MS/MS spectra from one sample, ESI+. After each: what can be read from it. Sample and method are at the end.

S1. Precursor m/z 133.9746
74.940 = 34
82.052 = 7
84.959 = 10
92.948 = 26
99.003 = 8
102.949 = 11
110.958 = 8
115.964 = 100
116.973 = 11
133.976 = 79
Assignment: Reads as inorganic or metal-containing ion. It comes off at 616 s.

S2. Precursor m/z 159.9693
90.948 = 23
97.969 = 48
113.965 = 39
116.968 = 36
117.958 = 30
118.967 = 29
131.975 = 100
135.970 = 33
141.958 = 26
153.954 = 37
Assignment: Reads as inorganic or metal-containing ion. It comes off at 618 s.

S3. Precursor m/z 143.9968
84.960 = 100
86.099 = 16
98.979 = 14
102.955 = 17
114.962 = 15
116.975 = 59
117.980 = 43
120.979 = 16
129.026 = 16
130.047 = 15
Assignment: Reads as inorganic or metal-containing ion. It comes off at 620 s.

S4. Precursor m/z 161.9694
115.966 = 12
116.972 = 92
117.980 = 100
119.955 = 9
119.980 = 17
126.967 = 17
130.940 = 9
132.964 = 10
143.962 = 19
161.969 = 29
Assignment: Reads as inorganic or metal-containing ion. It comes off at 615 s.

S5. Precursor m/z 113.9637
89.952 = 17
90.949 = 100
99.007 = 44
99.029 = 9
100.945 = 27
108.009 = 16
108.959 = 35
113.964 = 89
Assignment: Reads as inorganic or metal-containing ion. It comes off at 619 s.

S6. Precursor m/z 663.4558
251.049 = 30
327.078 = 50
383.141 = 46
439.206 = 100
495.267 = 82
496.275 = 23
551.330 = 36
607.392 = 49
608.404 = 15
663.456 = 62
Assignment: [M+H]+ of C42H63O4P, probably Tris(2,4-di-tert-butylphenyl)phosphate, CC(C)(C)c1ccc(OP(=O)(Oc2ccc(C(C)(C)C)cc2C(C)(C)C)Oc2ccc(C(C)(C)C)cc2C(C)(C)C)c(C(C)(C)C)c1. Likely class: Organic phosphoric acids and derivatives. It comes off at 573 s.
Peak assignments: 663.456 = C42H64O4P+ precursor | 607.392 = C38H56O4P+ loss of C4H8 | 551.330 = C34H48O4P+ loss of C8H16 | 496.275 = C30H41O4P+• | 495.267 = C30H40O4P+ loss of C12H24 | 383.141 = C22H24O4P+ | 327.078 = C18H16O4P+
Candidates for C42H63O4P [M+H]+, with the chance of each: 0.79 Tris(2,4-di-tert-butylphenyl)phosphate, CC(C)(C)c1ccc(OP(=O)(Oc2ccc(C(C)(C)C)cc2C(C)(C)C)Oc2ccc(C(C)(C)C)cc2C(C)(C)C)c(C(C)(C)C)c1 | 0.21 not listed

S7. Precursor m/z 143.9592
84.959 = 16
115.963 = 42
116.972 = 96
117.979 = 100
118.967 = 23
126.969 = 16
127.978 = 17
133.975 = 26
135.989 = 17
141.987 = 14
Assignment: Reads as inorganic or metal-containing ion. It comes off at 616 s.

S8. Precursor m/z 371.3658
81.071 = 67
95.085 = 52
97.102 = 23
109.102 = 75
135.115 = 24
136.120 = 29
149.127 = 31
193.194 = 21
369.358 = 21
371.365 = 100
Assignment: Best ion formula, uncertain: C27H47+. A better scan would help confirm this. It comes off at 564 s.

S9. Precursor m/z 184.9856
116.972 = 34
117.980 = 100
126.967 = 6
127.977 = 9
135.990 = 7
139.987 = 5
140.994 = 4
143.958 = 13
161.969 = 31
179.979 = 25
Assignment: Reads as inorganic or metal-containing ion. It comes off at 618 s.

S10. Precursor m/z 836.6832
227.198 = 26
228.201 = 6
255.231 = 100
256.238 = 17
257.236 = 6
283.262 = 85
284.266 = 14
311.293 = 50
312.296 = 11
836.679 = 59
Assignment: Tentatively CCCCCCCCCCCCCCCCCC(=O)OCCOCCOCCOCCOCCOCCOCCOCCOC(=O)CCCCCCCCCCC or a related isomer (C46H90O11, [M+NH4]+). It comes off at 564 s.

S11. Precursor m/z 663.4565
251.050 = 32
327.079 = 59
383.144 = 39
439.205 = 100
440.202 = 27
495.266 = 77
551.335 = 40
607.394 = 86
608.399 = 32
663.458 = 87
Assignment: [M+H]+ of C42H63O4P, probably Tris(2,4-di-tert-butylphenyl)phosphate, CC(C)(C)c1ccc(OP(=O)(Oc2ccc(C(C)(C)C)cc2C(C)(C)C)Oc2ccc(C(C)(C)C)cc2C(C)(C)C)c(C(C)(C)C)c1. Likely class: Organic phosphoric acids and derivatives. It comes off at 573 s.
Peak assignments: 663.458 = C42H64O4P+ precursor | 495.266 = C30H40O4P+ loss of C12H24 | 439.205 = C26H32O4P+ | 327.079 = C18H16O4P+
Candidates for C42H63O4P [M+H]+, with the chance of each: 0.81 Tris(2,4-di-tert-butylphenyl)phosphate, CC(C)(C)c1ccc(OP(=O)(Oc2ccc(C(C)(C)C)cc2C(C)(C)C)Oc2ccc(C(C)(C)C)cc2C(C)(C)C)c(C(C)(C)C)c1 | 0.19 not listed

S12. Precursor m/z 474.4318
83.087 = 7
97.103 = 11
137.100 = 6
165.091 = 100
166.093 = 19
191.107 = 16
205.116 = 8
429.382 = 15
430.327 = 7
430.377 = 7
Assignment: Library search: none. Candidate ion formulas, none certain: C31H56NO2+ (score 0.17, explains 32%). Low-mass fragments fit 165.091 C10H13O2+. It comes off at 582 s.

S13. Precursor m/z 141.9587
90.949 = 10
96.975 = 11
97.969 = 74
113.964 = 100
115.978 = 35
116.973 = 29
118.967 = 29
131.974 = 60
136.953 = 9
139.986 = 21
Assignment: Reads as inorganic or metal-containing ion. It comes off at 618 s.

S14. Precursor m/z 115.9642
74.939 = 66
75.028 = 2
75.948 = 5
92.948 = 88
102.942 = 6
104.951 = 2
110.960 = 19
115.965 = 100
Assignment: Reads as inorganic or metal-containing ion. It comes off at 613 s.

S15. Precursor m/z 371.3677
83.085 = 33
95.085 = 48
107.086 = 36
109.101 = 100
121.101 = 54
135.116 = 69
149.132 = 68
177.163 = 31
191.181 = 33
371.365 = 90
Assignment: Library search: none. Candidate ion formulas, none certain: C27H47+ (score 0.60, explains 42%). Assuming C27H47+: fragment formulas: 177.163 C13H21+, 149.132 C11H17+, 135.116 C10H15+, 121.101 C9H13+, 109.101 C8H13+, 107.086 C8H11+, 95.085 C7H11+, 83.085 C6H11+. It comes off at 568 s.

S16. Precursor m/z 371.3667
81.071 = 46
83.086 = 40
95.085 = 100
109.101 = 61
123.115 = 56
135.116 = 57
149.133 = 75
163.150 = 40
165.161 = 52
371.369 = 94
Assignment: Composition C27H47+; not identified further. A better scan would help confirm this. It comes off at 566 s.
Peak assignments: 371.369 = C27H47+ precursor | 149.133 = C11H17+ | 135.116 = C10H15+ | 109.101 = C8H13+ | 95.085 = C7H11+ | 83.086 = C6H11+

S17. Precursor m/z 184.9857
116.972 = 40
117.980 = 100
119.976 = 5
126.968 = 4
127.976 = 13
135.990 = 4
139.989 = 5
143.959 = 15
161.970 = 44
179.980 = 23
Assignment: Reads as inorganic or metal-containing ion. It comes off at 615 s.

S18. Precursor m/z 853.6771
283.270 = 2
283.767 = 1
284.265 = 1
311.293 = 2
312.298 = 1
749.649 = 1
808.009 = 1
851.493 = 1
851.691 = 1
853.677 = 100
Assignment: Best ion formula, uncertain: C48H94NaO10+. Another ion of the same compound would help confirm this. It comes off at 572 s.

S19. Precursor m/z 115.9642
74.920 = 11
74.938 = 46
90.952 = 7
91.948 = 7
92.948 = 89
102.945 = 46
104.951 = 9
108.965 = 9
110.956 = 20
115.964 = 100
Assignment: Reads as inorganic or metal-containing ion. It comes off at 619 s.

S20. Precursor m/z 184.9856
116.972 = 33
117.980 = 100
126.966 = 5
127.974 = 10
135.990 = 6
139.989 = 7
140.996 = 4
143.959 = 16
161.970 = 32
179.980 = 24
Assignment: Reads as inorganic or metal-containing ion. It comes off at 614 s.

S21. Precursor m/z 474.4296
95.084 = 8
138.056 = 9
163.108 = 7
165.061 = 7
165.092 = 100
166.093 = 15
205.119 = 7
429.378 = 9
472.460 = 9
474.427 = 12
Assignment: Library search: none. No formula scored well. Low-mass fragments fit 165.092 C10H13O2+, 163.108 C6H15N2O3+. It comes off at 576 s.

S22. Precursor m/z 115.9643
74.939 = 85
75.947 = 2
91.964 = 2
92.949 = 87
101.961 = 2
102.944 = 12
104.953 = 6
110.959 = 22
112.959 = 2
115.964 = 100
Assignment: Reads as inorganic or metal-containing ion. It comes off at 614 s.

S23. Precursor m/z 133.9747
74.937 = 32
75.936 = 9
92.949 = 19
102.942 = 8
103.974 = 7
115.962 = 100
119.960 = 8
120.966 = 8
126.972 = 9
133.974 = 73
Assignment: Reads as inorganic or metal-containing ion. It comes off at 615 s.

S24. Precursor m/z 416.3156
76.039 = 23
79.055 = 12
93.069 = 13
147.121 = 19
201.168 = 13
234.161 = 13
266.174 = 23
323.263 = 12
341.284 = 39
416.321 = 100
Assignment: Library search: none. No formula scored well. Mass differences fit C2H5NO2 to 341.284. Low-mass fragments fit 79.055 C6H7+, 76.039 C2H6NO2+. It comes off at 578 s.

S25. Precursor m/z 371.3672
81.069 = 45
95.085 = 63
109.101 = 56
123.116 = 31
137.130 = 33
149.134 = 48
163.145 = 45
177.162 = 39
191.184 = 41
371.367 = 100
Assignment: Composition C27H47+; not identified further. It comes off at 567 s.

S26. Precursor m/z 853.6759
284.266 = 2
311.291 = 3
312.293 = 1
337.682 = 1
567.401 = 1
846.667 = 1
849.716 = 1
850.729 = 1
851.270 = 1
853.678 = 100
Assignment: Best ion formula, uncertain: C48H94NaO10+. Another ion of the same compound would help confirm this. It comes off at 570 s.

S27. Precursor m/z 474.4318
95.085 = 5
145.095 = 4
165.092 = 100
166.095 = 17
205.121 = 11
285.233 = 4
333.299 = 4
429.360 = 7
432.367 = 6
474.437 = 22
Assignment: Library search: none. Candidate ion formulas, none certain: C31H56NO2+ (score 0.22, explains 30%). Low-mass fragments fit 165.092 C10H13O2+. It comes off at 586 s.

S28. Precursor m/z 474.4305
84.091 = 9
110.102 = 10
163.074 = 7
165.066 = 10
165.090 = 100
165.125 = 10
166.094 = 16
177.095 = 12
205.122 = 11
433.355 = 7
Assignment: Best ion formula, uncertain: C31H56NO2+. It comes off at 587 s.
Peak assignments: 205.122 = C13H17O2+ | 165.090 = C10H13O2+

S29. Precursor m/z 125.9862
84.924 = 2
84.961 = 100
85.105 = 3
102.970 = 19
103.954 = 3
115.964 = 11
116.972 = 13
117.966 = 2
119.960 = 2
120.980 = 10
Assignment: Reads as inorganic or metal-containing ion. It comes off at 620 s.

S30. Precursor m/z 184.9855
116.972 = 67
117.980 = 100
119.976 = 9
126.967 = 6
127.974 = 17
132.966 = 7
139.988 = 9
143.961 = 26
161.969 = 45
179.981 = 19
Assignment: Reads as inorganic or metal-containing ion. It comes off at 613 s.

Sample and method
Organism or sample type: Homo sapiens
MS platform: maXis
Extract: 90% ethanol
Material: feces (swab extract)
Title: AMG 500 09202016
MassIVE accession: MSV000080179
